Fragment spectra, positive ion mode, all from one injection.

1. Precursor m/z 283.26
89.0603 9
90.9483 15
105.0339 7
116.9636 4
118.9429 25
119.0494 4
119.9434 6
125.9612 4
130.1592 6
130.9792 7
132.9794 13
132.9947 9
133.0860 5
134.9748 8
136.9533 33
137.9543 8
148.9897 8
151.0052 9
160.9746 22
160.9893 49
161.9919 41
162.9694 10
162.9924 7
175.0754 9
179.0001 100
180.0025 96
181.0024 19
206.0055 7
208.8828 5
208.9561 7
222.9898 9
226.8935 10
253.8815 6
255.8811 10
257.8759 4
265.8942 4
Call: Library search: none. Formula: undetermined. tR 9.3 min.

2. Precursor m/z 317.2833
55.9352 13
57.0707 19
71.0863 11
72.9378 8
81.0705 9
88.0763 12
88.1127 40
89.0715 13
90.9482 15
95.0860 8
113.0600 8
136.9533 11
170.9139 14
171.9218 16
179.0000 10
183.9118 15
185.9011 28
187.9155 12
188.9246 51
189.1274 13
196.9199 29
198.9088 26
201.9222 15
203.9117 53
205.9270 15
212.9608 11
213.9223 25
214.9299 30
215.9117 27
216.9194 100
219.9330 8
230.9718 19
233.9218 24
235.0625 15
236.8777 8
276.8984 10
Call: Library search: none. Formula: undetermined. Small ions: 113.0600 C6H9O2+, 95.0860 C7H11+, 89.0715 C3H9N2O+, 88.1127 C5H14N+, 88.0763 C4H10NO+, 81.0705 C6H9+, 71.0863 C5H11+, 57.0707 C4H9+. tR 9.3 min.

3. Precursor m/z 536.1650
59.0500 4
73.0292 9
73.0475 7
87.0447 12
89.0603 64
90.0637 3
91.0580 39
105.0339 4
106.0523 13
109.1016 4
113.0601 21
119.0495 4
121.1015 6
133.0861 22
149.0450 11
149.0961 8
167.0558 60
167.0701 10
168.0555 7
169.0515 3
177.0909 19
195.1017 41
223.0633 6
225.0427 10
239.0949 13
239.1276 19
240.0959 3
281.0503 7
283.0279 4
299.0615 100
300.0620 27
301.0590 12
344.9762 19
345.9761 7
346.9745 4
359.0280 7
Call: Reads as siloxane background ion. A better scan would help confirm this. tR 9.3 min.

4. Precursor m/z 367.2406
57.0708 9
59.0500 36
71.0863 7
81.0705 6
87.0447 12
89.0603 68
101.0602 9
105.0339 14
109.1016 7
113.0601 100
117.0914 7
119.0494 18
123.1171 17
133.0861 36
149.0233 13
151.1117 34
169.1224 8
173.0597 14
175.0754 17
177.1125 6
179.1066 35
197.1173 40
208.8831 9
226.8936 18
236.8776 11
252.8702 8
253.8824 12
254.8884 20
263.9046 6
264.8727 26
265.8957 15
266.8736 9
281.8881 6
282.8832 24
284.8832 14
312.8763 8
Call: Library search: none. Formula: undetermined. Small ions: 133.0861 C6H13O3+, 123.1171 C9H15+, 117.0914 C6H13O2+, 113.0601 C6H9O2+, 109.1016 C8H13+, 101.0602 C5H9O2+, 89.0603 C4H9O2+, 87.0447 C4H7O2+, 81.0705 C6H9+, 71.0863 C5H11+, 59.0500 C3H7O+. Commonly read as 133.0861 (polyethylene glycol unit), 89.0603 (polyethylene glycol unit), though other structures fit. tR 9.3 min.

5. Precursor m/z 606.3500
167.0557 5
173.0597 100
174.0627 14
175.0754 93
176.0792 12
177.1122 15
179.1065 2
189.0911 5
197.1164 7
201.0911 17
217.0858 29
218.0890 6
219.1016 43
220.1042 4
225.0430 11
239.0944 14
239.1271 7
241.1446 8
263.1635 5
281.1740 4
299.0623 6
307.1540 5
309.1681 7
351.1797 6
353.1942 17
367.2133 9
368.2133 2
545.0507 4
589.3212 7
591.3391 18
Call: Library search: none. Formula: undetermined. tR 9.3 min.

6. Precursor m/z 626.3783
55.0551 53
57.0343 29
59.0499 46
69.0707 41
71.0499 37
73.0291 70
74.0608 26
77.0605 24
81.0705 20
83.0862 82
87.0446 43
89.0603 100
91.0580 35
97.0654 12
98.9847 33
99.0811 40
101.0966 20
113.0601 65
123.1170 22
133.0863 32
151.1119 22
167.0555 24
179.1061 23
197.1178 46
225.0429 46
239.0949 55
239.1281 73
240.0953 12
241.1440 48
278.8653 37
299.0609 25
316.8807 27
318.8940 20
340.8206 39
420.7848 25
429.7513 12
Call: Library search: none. Formula: undetermined. Small ions: 133.0863 C6H13O3+, 123.1170 C9H15+, 113.0601 C6H9O2+, 101.0966 C6H13O+, 99.0811 C6H11O+, 97.0654 C6H9O+, 89.0603 C4H9O2+, 87.0446 C4H7O2+, 83.0862 C6H11+, 81.0705 C6H9+, 77.0605 C3H9O2+, 74.0608 C3H8NO+, 73.0291 C3H5O2+, 71.0499 C4H7O+, 69.0707 C5H9+, 59.0499 C3H7O+, 57.0343 C3H5O+. Commonly read as 133.0863 (polyethylene glycol unit), 89.0603 (polyethylene glycol unit), though other structures fit. tR 9.3 min.

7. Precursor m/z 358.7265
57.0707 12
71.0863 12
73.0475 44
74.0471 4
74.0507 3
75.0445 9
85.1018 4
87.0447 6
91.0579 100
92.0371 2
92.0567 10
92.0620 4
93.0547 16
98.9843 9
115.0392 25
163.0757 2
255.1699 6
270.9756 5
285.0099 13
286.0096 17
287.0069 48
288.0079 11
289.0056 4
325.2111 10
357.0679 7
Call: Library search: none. Formula: undetermined. Small ions: 115.0392 C5H7O3+, 93.0547 C3H9O3+, 87.0447 C4H7O2+, 75.0445 C3H7O2+, 71.0863 C5H11+, 57.0707 C4H9+. tR 9.3 min.

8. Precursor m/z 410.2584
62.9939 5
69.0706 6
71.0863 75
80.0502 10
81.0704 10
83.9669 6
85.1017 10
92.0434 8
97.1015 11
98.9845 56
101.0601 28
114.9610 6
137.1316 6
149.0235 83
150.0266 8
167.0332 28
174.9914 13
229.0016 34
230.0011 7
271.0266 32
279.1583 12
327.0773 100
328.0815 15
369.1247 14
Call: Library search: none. Formula: undetermined. Small ions: 101.0601 C5H9O2+, 97.1015 C7H13+, 85.1017 C6H13+, 81.0704 C6H9+, 80.0502 C5H6N+, 71.0863 C5H11+, 69.0706 C5H9+. tR 9.3 min.

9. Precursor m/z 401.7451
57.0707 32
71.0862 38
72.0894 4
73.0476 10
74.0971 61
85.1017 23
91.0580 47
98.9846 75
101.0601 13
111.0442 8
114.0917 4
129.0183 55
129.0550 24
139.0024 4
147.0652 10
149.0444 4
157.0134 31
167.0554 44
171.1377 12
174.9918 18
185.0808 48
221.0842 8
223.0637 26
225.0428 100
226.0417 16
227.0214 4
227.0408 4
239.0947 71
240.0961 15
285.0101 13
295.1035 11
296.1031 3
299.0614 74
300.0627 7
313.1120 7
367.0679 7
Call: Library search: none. Formula: undetermined. Small ions: 129.0550 C6H9O3+, 111.0442 C6H7O2+, 101.0601 C5H9O2+, 85.1017 C6H13+, 74.0971 C4H12N+, 71.0862 C5H11+, 57.0707 C4H9+. tR 9.3 min.

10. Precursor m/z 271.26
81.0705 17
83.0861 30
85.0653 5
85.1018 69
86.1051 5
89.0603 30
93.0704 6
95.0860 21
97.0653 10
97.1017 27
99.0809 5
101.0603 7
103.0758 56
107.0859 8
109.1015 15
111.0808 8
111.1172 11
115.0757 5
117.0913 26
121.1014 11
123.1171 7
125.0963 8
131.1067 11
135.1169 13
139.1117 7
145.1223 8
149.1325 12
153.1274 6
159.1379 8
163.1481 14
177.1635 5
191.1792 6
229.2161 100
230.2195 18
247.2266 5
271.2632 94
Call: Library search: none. Formula: undetermined. tR 9.3 min.

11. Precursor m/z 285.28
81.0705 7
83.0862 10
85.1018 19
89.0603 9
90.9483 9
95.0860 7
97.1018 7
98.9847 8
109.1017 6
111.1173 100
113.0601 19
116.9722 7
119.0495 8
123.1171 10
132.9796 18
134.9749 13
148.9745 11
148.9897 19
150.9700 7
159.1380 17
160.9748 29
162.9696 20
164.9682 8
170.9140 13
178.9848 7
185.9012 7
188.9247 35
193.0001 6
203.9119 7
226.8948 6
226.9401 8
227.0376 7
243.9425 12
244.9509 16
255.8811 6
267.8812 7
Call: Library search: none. Formula: undetermined. Small ions: 111.1173 C8H15+, 97.1018 C7H13+, 89.0603 C4H9O2+, 85.1018 C6H13+, 83.0862 C6H11+, 81.0705 C6H9+. tR 9.3 min.

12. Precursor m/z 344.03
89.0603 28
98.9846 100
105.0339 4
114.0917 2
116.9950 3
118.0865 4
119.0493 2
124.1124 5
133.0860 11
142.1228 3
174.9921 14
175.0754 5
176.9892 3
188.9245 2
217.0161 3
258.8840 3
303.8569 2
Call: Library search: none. Formula: undetermined. Small ions: 89.0603 C4H9O2+. Commonly read as 89.0603 (polyethylene glycol unit), though other structures fit. tR 9.3 min.

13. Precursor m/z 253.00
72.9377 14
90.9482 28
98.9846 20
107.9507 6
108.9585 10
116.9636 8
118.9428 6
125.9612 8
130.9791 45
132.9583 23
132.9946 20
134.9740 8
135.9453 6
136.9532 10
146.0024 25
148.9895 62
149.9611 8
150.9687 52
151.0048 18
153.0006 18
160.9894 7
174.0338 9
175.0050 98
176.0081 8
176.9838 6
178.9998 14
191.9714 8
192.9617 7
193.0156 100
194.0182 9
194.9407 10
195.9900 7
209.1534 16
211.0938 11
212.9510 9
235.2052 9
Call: Probably not a sample metabolite as such: iron adduct ion, FeC7H12NO4Na+. tR 9.3 min.

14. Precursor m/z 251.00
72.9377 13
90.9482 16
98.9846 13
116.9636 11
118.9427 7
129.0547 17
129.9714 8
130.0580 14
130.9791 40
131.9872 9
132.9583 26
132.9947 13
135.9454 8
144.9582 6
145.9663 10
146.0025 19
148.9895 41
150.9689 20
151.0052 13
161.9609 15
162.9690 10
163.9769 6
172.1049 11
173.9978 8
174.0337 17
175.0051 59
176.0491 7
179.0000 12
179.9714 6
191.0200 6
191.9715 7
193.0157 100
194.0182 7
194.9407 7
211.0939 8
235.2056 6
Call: Probably not a sample metabolite as such: iron adduct ion, FeC10H11O4+. tR 9.3 min.

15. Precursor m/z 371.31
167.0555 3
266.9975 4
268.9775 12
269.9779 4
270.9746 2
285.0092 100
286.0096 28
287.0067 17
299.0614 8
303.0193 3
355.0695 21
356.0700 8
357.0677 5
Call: Reads as siloxane background ion. tR 9.3 min.

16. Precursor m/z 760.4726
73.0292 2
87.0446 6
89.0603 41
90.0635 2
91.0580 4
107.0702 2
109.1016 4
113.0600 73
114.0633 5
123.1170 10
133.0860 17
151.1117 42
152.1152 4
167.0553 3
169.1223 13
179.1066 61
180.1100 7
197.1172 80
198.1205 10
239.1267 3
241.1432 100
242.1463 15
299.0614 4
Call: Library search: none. Formula: undetermined. Small ions: 123.1170 C9H15+, 113.0600 C6H9O2+, 89.0603 C4H9O2+, 87.0446 C4H7O2+. Commonly read as 89.0603 (polyethylene glycol unit), though other structures fit. tR 9.3 min.

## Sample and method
Source: Theonella swinhoei
Mass spectrometer: Q Exactive
Preparation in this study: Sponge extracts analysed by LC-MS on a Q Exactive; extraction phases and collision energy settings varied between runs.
Dataset: Theonella swinhoei (white chemotype)
